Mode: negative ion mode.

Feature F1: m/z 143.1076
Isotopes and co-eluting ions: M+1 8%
strong (>30%): 59.014 [C2H3O2- loss of C6H12] 143.107 [precursor]
weak (<5%): 80.916
-> C8H15O2-; most likely C8H16O2 as [M-H]-. No structure assigned. RT 21.3 min. Collision energy 35.
Possible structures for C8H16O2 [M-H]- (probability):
  Hexyl acetate, CCCCCCOC(C)=O 0.25
  other 0.75

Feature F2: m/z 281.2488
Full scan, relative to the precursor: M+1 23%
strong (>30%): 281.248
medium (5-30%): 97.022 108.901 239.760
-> Ion formula probably C18H33O2-. RT 21.3 min. Collision energy 35.

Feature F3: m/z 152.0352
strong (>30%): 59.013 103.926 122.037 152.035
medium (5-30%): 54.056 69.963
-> C7H6NO3-; most likely C7H7NO3 as [M-H]-. No structure assigned. RT 21.3 min. Collision energy 35.

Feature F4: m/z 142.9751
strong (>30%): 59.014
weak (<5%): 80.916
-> Ion formula probably C2H4ClO5-. Another ion of the same compound would help confirm this. The spectrum may be mixed. RT 21.3 min. Collision energy 35.

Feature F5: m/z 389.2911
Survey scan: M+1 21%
strong (>30%): 59.014 [C2H3O2-]
medium (5-30%): 78.031 108.901 211.841 288.318 294.289
weak (<5%): 116.158
-> Ion formula probably C21H41O6-. RT 21.3 min. Collision energy 35.

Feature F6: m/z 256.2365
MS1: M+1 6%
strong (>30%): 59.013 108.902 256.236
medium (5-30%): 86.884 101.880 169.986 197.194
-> The ion is C16H31O2-. What was isolated is the M+1 isotope of that ion. RT 21.3 min. Collision energy 35.

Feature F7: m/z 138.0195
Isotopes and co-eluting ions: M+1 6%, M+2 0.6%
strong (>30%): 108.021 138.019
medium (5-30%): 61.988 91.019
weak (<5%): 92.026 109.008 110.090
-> The ion is C6H4NO3-. RT 21.3 min. Collision energy 35.

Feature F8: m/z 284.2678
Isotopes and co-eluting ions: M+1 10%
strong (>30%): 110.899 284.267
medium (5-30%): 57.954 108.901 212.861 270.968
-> Ion formula probably C18H35O2-. What was isolated is the M+1 isotope of that ion. RT 21.3 min. Collision energy 35.

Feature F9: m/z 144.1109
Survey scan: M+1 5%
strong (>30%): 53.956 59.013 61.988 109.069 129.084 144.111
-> The ion is C8H15O2-. What was isolated is the M+1 isotope of that ion. RT 21.3 min. Collision energy 35.

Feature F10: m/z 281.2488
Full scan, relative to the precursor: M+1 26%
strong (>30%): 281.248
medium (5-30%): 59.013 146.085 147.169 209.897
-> Ion formula probably C18H33O2-. This scan alone may not settle the call. RT 21.4 min. Collision energy 35.

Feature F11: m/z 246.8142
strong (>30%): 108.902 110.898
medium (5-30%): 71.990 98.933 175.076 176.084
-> Reads as inorganic or metal-containing ion. This scan alone may not settle the call. The spectrum may be mixed. RT 21.4 min. Collision energy 35.

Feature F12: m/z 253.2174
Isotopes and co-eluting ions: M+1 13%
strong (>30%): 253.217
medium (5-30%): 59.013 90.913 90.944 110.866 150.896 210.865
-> Ion formula probably C16H29O2-. RT 21.3 min. Collision energy 35.

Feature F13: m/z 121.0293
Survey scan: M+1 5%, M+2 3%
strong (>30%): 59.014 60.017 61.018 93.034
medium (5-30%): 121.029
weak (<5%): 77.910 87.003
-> C7H5O2-; most likely C7H6O2 as [M-H]-. No structure assigned. RT 21.3 min. Collision energy 35.

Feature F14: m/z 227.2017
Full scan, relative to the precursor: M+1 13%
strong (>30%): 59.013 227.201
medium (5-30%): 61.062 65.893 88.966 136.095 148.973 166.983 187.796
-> The ion is C14H27O2-. This scan alone may not settle the call. RT 21.3 min. Collision energy 35.

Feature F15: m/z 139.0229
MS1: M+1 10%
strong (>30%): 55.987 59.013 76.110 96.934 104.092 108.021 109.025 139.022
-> The ion is C6H4NO3-. What was isolated is the M+1 isotope of that ion. RT 21.3 min. Collision energy 35.

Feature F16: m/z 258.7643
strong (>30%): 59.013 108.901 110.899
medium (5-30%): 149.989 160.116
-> Reads as inorganic or metal-containing ion. This scan alone may not settle the call. RT 21.3 min. Collision energy 35.

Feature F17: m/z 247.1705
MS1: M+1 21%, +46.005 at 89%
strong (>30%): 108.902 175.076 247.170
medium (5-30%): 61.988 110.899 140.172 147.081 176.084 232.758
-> Ion formula probably C16H23O2-. RT 21.3 min. Collision energy 35.

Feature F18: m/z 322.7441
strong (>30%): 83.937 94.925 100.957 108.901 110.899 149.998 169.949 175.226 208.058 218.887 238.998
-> Reads as inorganic or metal-containing ion. RT 21.4 min. Collision energy 35.

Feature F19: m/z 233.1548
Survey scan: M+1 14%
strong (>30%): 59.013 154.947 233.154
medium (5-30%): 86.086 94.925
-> Ion formula probably C15H21O2-. This scan alone may not settle the call. RT 21.3 min. Collision energy 35.

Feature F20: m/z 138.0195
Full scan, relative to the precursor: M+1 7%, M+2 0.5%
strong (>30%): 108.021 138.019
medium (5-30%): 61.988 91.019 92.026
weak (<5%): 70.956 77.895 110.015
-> The ion is C6H4NO3-. RT 21.4 min. Collision energy 35.

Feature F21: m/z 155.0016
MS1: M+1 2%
strong (>30%): 59.014 [C2H3O2- loss of CH4O3S]
-> Ion formula probably C3H7O5S-. The call may need more than this one scan. RT 21.3 min. Collision energy 35.
Possible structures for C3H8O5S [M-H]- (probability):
  LLQ, O=S(=O)(O)CC(O)CO 0.45
  2,2-dihydroxypropane-1-sulfonic acid, CC(O)(O)CS(=O)(=O)O 0.03
  other 0.52

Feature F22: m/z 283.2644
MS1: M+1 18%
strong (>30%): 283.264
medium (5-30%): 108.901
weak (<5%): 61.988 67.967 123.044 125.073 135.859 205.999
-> Ion formula probably C18H35O2-. RT 21.3 min. Collision energy 35.

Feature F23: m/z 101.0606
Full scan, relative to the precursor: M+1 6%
strong (>30%): 59.014 [C2H3O2- loss of C3H6]
medium (5-30%): 60.017 69.080 76.040 101.060 [precursor]
-> C5H9O2-; most likely C5H10O2 as [M-H]-. No structure assigned. RT 21.3 min. Collision energy 35.
Possible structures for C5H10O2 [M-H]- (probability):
  Propyl acetate, CCCOC(C)=O 0.07
  Isopropyl acetate, CC(=O)OC(C)C 0.07
  Tetrahydrofurfuryl alcohol, OCC1CCCO1 0.06
  Methyl butyrate, CCCC(=O)OC 0.04
  other 0.76

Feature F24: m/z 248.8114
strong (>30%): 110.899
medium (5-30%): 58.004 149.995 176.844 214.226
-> Reads as inorganic or metal-containing ion. This scan alone may not settle the call. RT 21.3 min. Collision energy 35.

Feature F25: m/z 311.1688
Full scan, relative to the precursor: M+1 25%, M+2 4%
strong (>30%): 183.012 [C8H7O3S-] 311.168 [precursor]
medium (5-30%): 50.900 57.916 61.988 97.955 184.020 [C8H8O3S-•]
-> Ion formula probably C17H27O3S-. RT 21.3 min. Collision energy 35.

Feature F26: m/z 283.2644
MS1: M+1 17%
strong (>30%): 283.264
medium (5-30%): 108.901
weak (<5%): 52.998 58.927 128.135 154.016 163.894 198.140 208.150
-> Ion formula probably C18H35O2-. RT 21.4 min. Collision energy 35.

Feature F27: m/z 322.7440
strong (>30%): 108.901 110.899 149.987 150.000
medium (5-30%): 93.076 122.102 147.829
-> Reads as inorganic or metal-containing ion. RT 21.3 min. Collision energy 35.

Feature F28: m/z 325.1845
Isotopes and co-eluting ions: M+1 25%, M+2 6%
strong (>30%): 183.012 [C8H7O3S-] 325.184 [precursor]
medium (5-30%): 59.013 [C2H3O2-] 70.063 110.898 120.911 173.206 242.876
-> Ion formula probably C18H29O3S-. RT 21.3 min. Collision energy 35.
Possible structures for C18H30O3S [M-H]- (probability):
  2-dodecylbenzenesulfonic acid, CCCCCCCCCCCCc1ccccc1S(=O)(=O)O 0.30
  Dodecylbenzenesulfonic acid, CCCCCCCCCCCCc1ccc(S(=O)(=O)O)cc1 0.03
  other 0.67

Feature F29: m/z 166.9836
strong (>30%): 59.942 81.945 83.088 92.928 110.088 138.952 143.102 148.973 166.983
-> Reads as inorganic or metal-containing ion. RT 21.3 min. Collision energy 35.

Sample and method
Source: Vibrio cholerae
Instrument: Thermo Fusion Orbitrap
Strain: N16961 background
Method: hilic neg
Material: bacterial cells
This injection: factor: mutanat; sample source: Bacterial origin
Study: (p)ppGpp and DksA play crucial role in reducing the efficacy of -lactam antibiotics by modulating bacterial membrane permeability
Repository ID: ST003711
